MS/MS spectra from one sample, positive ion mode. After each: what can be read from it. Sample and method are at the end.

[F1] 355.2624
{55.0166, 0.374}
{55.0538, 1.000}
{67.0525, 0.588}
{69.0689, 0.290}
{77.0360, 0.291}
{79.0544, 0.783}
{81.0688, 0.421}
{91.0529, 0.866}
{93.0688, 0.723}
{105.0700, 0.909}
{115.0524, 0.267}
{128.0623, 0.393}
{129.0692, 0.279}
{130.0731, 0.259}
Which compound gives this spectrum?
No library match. Ranked ion formulas (unconfirmed): C24H35O2+ 0.74. Assuming C24H35O2+: fragment formulas: 129.0692 C10H9+, 115.0524 C9H7+, 105.0700 C8H9+, 93.0688 C7H9+, 91.0529 C7H7+, 81.0688 C6H9+, 79.0544 C6H7+, 69.0689 C5H9+, 67.0525 C5H7+, 55.0538 C4H7+, 55.0166 C3H3O+. Eluted at 101 s.

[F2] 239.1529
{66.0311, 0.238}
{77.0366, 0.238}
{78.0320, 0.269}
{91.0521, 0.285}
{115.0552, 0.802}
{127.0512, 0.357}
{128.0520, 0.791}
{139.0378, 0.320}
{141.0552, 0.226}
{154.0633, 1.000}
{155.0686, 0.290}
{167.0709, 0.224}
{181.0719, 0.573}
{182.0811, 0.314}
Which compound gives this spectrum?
Best ion formula, uncertain: C16H19N2+. Some main peaks are unassigned, so the spectrum may be mixed. Eluted at 101 s.

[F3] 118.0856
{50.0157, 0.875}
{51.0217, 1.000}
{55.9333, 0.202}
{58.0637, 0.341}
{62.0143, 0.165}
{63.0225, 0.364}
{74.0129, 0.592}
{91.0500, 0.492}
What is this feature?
Best ion formula, uncertain: C5H12NO2+. Likely class: Carboxylic acids and derivatives. Eluted at 102 s.
Peak assignments: 51.0217 C4H3+ (loss of CH9NO2); 58.0637 C3H8N+ (loss of C2H4O2)

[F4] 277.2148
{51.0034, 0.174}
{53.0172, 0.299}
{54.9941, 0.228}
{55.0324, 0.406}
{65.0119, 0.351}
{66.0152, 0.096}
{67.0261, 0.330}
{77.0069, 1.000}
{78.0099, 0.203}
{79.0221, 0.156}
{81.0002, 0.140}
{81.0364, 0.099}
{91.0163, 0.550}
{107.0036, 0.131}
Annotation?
Ion formula C18H29O2+; adduct and structure open. This scan alone may not settle the call. Some main peaks are unassigned, so the spectrum may be mixed. Eluted at 103 s.

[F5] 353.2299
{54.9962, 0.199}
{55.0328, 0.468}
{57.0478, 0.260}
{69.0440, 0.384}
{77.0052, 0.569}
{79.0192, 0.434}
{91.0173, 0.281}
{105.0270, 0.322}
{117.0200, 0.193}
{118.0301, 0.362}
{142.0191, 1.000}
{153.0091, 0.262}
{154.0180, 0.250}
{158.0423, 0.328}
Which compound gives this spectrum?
Best ion formula, uncertain: C20H33O5+. This scan alone may not settle the call. Some main peaks are unassigned, so the spectrum may be mixed. Eluted at 104 s.

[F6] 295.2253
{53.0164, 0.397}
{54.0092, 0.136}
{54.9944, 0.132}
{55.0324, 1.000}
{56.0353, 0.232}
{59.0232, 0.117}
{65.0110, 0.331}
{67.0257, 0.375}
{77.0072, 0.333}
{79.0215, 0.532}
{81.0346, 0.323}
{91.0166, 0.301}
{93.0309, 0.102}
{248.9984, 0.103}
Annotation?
Ion formula C18H31O3+; adduct and structure open. This scan alone may not settle the call. Some main peaks are unassigned, so the spectrum may be mixed. Eluted at 104 s.

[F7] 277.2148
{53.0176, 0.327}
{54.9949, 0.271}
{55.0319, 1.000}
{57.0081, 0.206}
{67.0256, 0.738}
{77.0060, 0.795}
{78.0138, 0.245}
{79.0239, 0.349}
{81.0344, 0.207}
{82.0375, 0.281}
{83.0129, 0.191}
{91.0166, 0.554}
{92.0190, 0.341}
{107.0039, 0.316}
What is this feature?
Ion formula C18H29O2+; adduct and structure open. This scan alone may not settle the call. Some main peaks are unassigned, so the spectrum may be mixed. Eluted at 104 s.

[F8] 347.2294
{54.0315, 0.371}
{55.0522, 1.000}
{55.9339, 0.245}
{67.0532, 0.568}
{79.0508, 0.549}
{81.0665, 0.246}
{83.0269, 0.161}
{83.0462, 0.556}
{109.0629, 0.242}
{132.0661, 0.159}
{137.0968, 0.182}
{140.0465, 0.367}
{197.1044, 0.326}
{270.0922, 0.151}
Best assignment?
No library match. Formula: undetermined. Eluted at 105 s.

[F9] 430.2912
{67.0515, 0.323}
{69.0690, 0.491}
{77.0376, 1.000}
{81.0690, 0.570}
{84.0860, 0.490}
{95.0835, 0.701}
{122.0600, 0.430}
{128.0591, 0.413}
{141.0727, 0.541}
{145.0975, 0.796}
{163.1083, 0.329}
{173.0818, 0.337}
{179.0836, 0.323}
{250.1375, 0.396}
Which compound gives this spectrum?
Best ion formula, uncertain: C26H40NO4+. This scan alone may not settle the call. Some main peaks are unassigned, so the spectrum may be mixed. Eluted at 105 s.

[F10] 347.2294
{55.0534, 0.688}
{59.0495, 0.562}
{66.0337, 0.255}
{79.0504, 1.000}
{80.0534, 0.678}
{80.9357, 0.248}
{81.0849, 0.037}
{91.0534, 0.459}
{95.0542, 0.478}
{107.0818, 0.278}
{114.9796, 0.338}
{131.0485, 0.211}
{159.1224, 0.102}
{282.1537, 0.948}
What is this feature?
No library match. Formula: undetermined. By mass alone: 66.0337 C4H4N+, 59.0495 C3H7O+, 55.0534 C4H7+. Eluted at 106 s.

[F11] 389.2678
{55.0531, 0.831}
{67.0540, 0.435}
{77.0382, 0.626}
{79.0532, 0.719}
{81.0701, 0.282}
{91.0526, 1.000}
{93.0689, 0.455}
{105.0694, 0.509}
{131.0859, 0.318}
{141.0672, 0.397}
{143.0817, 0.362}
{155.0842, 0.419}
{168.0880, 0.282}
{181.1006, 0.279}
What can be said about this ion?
Best ion formula, uncertain: C24H37O4+. Eluted at 110 s.
Peak assignments: 55.0531 C4H7+; 67.0540 C5H7+; 77.0382 C6H5+; 79.0532 C6H7+; 81.0701 C6H9+; 91.0526 C7H7+; 93.0689 C7H9+; 105.0694 C8H9+; 131.0859 C10H11+; 155.0842 C12H11+; 181.1006 C14H13+

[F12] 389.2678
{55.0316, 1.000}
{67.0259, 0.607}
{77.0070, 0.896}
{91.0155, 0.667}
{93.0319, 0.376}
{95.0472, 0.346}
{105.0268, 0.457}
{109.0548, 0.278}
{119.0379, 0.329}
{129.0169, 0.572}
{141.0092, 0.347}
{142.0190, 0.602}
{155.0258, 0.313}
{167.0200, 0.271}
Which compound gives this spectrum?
Best ion formula, uncertain: C24H37O4+. This scan alone may not settle the call. Some main peaks are unassigned, so the spectrum may be mixed. Eluted at 110 s.

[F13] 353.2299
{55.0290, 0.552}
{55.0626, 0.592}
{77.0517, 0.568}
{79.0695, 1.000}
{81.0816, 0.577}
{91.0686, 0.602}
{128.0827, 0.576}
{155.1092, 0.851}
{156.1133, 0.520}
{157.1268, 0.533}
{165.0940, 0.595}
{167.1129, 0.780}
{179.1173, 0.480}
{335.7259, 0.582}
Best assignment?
Best ion formula, uncertain: C20H33O5+. This scan alone may not settle the call. Some main peaks are unassigned, so the spectrum may be mixed. Eluted at 112 s.

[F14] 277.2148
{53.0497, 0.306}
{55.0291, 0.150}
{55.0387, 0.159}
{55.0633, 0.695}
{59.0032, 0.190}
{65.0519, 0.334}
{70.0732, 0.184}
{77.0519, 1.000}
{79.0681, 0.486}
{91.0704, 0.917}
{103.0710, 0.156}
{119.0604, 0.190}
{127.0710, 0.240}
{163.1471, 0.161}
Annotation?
Best ion formula, uncertain: C18H29O2+. This scan alone may not settle the call. Some main peaks are unassigned, so the spectrum may be mixed. Eluted at 113 s.

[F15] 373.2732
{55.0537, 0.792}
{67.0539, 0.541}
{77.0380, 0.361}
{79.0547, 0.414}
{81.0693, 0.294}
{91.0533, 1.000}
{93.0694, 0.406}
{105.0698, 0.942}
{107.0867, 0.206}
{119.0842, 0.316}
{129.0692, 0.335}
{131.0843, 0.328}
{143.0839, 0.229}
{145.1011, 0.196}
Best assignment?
Ion C24H37O3+, likely [M+H]+ of C24H36O3; structure open. Likely class: Steroids and steroid derivatives. Eluted at 114 s.
Peak assignments: 55.0537 C4H7+; 67.0539 C5H7+; 77.0380 C6H5+; 79.0547 C6H7+; 81.0693 C6H9+; 91.0533 C7H7+; 93.0694 C7H9+; 105.0698 C8H9+; 107.0867 C8H11+; 119.0842 C9H11+; 129.0692 C10H9+; 131.0843 C10H11+; 143.0839 C11H11+; 145.1011 C11H13+

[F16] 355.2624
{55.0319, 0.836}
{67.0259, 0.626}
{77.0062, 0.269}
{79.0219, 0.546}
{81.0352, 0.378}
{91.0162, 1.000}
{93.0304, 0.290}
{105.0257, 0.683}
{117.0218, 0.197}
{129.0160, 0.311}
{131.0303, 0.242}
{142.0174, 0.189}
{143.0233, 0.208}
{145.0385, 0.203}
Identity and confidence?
Ion formula C24H35O2+; adduct and structure open. This ion alone may not settle the call. Some main peaks are unassigned, so the spectrum may be mixed. Eluted at 115 s.

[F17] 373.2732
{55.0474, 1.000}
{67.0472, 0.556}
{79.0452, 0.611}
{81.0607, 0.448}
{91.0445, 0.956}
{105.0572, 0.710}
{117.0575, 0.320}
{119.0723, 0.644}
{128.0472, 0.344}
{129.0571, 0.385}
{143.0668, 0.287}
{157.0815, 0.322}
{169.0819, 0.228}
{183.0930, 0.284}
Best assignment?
Ion formula C24H37O3+; adduct and structure open. This scan alone may not settle the call. Some main peaks are unassigned, so the spectrum may be mixed. Eluted at 116 s.

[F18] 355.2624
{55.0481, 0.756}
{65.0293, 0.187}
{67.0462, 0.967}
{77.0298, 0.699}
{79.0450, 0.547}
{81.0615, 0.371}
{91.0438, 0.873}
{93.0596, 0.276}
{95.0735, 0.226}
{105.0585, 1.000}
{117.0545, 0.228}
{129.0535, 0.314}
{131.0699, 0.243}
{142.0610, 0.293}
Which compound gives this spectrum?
Ion formula C24H35O2+; adduct and structure open. This ion alone may not settle the call. Some main peaks are unassigned, so the spectrum may be mixed. Eluted at 116 s.

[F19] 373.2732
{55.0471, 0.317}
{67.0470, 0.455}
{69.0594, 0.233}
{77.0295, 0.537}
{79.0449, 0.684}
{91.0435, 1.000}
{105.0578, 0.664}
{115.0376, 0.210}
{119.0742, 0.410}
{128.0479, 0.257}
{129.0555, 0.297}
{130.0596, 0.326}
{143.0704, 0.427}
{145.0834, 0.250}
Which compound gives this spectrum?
Ion formula C24H37O3+; adduct and structure open. This scan alone may not settle the call. Some main peaks are unassigned, so the spectrum may be mixed. Eluted at 116 s.

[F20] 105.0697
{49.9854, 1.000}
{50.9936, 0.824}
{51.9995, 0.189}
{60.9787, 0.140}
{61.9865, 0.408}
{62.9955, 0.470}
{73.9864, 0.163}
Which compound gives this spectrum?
Best ion formula, uncertain: C8H9+. Some main peaks are unassigned, so the spectrum may be mixed. Eluted at 118 s.

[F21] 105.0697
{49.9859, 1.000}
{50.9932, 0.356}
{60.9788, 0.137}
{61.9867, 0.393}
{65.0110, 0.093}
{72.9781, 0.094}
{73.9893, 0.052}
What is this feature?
Best ion formula, uncertain: C8H9+. Some main peaks are unassigned, so the spectrum may be mixed. Eluted at 119 s.

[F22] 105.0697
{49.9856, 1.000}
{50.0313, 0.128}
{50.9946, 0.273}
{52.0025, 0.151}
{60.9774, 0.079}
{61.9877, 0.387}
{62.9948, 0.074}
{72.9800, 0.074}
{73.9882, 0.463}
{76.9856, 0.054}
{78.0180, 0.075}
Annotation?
Best ion formula, uncertain: C8H9+. Some main peaks are unassigned, so the spectrum may be mixed. Eluted at 120 s.

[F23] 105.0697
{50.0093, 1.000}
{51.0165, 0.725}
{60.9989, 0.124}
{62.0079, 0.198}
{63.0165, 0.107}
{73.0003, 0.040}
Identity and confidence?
Ion formula C8H9+; adduct and structure open. Some main peaks are unassigned, so the spectrum may be mixed. Eluted at 121 s.

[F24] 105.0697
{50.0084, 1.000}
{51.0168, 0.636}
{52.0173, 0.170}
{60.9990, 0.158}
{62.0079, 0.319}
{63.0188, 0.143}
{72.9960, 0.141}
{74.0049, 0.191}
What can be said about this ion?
Ion formula C8H9+; adduct and structure open. Some main peaks are unassigned, so the spectrum may be mixed. Eluted at 121 s.

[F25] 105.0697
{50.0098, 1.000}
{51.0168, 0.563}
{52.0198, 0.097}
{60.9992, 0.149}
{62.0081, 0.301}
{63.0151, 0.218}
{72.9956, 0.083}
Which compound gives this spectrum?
Ion formula C8H9+; adduct and structure open. Some main peaks are unassigned, so the spectrum may be mixed. Eluted at 121 s.

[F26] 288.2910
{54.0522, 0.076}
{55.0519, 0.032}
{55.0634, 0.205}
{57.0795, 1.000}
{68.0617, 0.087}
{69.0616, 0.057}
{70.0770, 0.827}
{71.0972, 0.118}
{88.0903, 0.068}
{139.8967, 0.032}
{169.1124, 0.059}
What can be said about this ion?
Best ion formula, uncertain: C17H38NO2+. This scan alone may not settle the call. Some main peaks are unassigned, so the spectrum may be mixed. Eluted at 124 s.

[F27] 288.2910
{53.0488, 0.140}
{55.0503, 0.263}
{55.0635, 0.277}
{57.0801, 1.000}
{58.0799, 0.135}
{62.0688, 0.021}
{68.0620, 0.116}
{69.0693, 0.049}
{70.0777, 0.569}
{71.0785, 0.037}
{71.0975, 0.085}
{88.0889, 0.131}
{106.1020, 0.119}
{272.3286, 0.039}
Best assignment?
Ion formula C17H38NO2+; adduct and structure open. This scan alone may not settle the call. Some main peaks are unassigned, so the spectrum may be mixed. Eluted at 125 s.

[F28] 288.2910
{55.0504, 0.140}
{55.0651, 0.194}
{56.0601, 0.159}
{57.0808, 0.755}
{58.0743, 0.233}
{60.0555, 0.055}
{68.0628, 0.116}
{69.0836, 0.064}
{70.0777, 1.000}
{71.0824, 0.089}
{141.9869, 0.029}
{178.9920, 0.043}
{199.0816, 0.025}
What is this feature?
Best ion formula, uncertain: C17H38NO2+. This scan alone may not settle the call. Some main peaks are unassigned, so the spectrum may be mixed. Eluted at 126 s.

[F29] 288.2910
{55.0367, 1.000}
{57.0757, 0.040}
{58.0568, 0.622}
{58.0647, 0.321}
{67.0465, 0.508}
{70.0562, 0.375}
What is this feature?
Ion formula C17H38NO2+; adduct and structure open. This scan alone may not settle the call. Some main peaks are unassigned, so the spectrum may be mixed. Eluted at 130 s.

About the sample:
Species: Antarctic bacteria
Instrument: Agilent QTOF
This injection: medium: IMA
Data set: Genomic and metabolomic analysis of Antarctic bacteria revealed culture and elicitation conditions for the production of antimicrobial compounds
